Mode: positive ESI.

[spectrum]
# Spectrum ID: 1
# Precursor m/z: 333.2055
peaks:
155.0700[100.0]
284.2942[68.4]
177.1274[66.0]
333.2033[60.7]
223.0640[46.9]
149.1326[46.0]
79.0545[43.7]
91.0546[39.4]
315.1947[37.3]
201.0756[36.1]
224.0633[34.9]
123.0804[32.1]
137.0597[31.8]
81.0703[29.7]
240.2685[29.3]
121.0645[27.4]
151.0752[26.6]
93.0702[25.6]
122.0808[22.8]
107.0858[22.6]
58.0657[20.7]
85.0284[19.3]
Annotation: Composition C20H29O4+; not identified further. A better scan would help confirm this. Confidence 0.97. Observed at 1204 s.
Fragment ions: 79.0545: C6H7+; 81.0703: C6H9+; 85.0284: C4H5O2+; 91.0546: C7H7+; 93.0702: C7H9+; 107.0858: C8H11+; 121.0645: C8H9O+; 123.0804: C8H11O+; 137.0597: C8H9O2+; 149.1326: C11H17+; 151.0752: C9H11O2+; 155.0700: C8H11O3+; 177.1274: C12H17O+; 315.1947: C20H27O3+ (loss of H2O); 333.2033: C20H29O4+ (precursor)

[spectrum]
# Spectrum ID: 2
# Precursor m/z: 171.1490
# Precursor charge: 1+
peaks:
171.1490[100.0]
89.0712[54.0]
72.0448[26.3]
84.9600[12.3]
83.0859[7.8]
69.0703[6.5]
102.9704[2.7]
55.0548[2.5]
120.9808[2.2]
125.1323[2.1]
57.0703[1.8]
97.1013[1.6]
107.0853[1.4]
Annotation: Tentatively 3-Cyclohexyl-1,1-dimethylurea, CN(C)C(=O)NC1CCCCC1 (C9H18N2O, [M+H]+). Confidence 0.62. Observed at 1204 s.
Chance of each structure for C9H18N2O [M+H]+: 3-Cyclohexyl-1,1-dimethylurea, CN(C)C(=O)NC1CCCCC1 0.62; something else 0.38
Fragment ions: 55.0548: C4H7+; 69.0703: C5H9+; 72.0448: C3H6NO+ (loss of C6H13N); 83.0859: C6H11+ (loss of C3H8N2O); 89.0712: C3H9N2O+ (loss of C6H10); 171.1490: C9H19N2O+ (precursor)

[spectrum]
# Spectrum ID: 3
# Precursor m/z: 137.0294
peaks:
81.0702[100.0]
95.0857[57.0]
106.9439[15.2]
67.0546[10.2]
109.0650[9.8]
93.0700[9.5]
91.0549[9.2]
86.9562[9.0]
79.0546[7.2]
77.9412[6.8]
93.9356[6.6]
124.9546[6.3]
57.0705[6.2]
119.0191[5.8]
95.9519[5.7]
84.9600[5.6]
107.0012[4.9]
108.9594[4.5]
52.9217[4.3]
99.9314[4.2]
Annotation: Low-mass fragments fit 91.0549 C7H7+. Observed at 1204 s.

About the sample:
Organism: Pavona decussata
Instrument: ThermoTM Q-ExactiveTM mass spectrometer
Study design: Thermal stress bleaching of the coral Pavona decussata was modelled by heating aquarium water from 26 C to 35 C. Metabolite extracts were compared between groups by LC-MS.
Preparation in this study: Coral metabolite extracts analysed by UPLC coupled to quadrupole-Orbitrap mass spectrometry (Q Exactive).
Material: coral
Study: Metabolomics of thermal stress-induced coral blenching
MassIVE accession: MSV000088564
